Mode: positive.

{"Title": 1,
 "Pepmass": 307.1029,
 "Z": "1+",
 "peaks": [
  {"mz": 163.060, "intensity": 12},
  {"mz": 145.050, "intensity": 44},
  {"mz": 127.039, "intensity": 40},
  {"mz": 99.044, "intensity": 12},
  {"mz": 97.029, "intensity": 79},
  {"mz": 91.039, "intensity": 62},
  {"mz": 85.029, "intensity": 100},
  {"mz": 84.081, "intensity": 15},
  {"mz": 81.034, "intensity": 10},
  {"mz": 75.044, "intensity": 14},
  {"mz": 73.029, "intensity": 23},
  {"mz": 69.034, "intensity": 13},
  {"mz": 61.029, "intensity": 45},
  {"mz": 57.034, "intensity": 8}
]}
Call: Mass differences fit C6H10O5 to 145.050, C6H12O6 to 127.039. Low-mass fragments fit 163.060 C6H11O5+, 145.050 C6H9O4+, 127.039 C6H7O3+, 99.044 C5H7O2+, 97.029 C5H5O2+, 91.039 C3H7O3+, 85.029 C4H5O2+, 84.081 C5H10N+, 81.034 C5H5O+, 75.044 C3H7O2+, 73.029 C3H5O2+, 69.034 C4H5O+, 61.029 C2H5O2+. No formula scored well. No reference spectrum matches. Observed at 0.3 min.

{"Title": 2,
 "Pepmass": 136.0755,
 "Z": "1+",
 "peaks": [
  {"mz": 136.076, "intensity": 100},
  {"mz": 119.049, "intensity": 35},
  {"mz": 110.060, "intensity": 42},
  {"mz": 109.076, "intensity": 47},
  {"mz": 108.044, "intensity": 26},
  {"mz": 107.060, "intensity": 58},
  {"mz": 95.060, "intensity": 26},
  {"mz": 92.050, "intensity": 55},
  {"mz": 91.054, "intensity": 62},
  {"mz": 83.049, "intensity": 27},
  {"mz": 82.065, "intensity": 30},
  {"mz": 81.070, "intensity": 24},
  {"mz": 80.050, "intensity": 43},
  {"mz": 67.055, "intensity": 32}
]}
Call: Ion formula probably C8H10NO+. Observed at 0.4 min.
Peaks:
136.076 = C8H10NO+ precursor
119.049 = C8H7O+ (NH3 lost)
110.060 = C6H8NO+ (C2H2 lost)
108.044 = C6H6NO+ (C2H4 lost)
92.050 = C6H6N+ (C2H4O lost)
91.054 = C7H7+ (CH3NO lost)
83.049 = C5H7O+ (C3H3N lost)
82.065 = C5H8N+ (C3H2O lost)
81.070 = C6H9+ (C2HNO lost)
80.050 = C5H6N+ (C3H4O lost)
67.055 = C5H7+ (C3H3NO lost)

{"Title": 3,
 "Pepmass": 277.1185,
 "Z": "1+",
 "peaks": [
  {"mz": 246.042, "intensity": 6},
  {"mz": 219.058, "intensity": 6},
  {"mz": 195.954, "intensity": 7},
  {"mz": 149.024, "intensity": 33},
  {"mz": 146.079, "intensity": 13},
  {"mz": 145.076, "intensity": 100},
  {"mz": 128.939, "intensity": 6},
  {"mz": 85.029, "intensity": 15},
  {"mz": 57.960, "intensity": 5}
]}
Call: Ion formula probably C14H17N2O4+. Observed at 0.9 min.
Peaks:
149.024 = C8H5O3+
145.076 = C9H9N2+
85.029 = C4H5O2+

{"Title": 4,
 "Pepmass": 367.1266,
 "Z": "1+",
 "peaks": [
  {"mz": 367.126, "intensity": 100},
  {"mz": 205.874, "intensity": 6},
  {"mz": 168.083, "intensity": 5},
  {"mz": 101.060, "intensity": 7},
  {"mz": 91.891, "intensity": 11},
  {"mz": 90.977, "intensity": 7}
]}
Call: Composition C18H20N2NaO5+; not identified further. Another ion of the same compound would help confirm this. Observed at 3.7 min.

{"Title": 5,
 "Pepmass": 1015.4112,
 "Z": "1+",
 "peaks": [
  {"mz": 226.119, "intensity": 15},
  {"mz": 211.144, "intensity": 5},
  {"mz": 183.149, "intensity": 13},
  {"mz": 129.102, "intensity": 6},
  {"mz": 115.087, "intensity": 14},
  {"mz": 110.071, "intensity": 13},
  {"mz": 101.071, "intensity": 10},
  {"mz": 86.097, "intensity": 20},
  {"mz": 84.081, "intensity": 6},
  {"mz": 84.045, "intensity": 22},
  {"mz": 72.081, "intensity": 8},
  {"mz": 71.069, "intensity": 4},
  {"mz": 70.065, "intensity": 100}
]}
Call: Low-mass fragments fit 129.102 C6H13N2O+, 115.087 C5H11N2O+, 110.071 C5H8N3+, 101.071 C4H9N2O+, 86.097 C5H12N+, 84.081 C5H10N+, 84.045 C4H6NO+, 72.081 C4H10N+, 70.065 C4H8N+. No formula scored well. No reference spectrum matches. Observed at 3.8 min.

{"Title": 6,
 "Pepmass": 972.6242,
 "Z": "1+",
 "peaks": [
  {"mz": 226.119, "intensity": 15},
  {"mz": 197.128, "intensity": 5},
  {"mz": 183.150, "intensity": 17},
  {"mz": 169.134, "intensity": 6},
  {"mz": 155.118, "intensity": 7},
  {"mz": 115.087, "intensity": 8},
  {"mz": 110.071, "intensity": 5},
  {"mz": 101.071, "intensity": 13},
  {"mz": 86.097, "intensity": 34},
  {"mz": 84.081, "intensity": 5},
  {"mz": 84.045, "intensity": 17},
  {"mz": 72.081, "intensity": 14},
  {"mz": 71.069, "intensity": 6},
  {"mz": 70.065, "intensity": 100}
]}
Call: Low-mass fragments fit 169.134 C9H17N2O+, 155.118 C8H15N2O+, 115.087 C5H11N2O+, 110.071 C5H8N3+, 101.071 C4H9N2O+, 86.097 C5H12N+, 84.081 C5H10N+, 84.045 C4H6NO+, 72.081 C4H10N+, 70.065 C4H8N+. No formula scored well. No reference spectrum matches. Observed at 4.0 min.

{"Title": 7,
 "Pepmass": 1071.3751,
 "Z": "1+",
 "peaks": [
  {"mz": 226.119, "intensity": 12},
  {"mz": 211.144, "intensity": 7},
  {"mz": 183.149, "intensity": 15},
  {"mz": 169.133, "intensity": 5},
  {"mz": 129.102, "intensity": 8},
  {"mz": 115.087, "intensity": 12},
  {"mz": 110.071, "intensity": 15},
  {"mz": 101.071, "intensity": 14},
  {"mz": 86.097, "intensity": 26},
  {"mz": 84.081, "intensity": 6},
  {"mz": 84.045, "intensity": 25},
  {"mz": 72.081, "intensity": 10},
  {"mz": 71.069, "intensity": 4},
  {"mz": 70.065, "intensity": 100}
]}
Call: Low-mass fragments fit 129.102 C6H13N2O+, 115.087 C5H11N2O+, 110.071 C5H8N3+, 101.071 C4H9N2O+, 86.097 C5H12N+, 84.081 C5H10N+, 84.045 C4H6NO+, 72.081 C4H10N+, 70.065 C4H8N+. No formula scored well. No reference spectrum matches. Observed at 4.1 min.

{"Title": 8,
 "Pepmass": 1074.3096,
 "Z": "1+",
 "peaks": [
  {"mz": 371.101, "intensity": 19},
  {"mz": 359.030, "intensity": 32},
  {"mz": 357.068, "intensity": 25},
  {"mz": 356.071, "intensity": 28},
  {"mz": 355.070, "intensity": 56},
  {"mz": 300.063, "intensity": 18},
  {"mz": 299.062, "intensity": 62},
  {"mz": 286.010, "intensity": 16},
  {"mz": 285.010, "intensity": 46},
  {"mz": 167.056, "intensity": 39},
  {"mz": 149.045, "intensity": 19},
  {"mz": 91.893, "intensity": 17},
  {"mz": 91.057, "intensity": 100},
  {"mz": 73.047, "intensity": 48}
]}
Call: Likely siloxane background ion. Observed at 7.7 min.

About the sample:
Source: Homo sapiens
Acquired on: Q Exactive
Sample: material: human milk
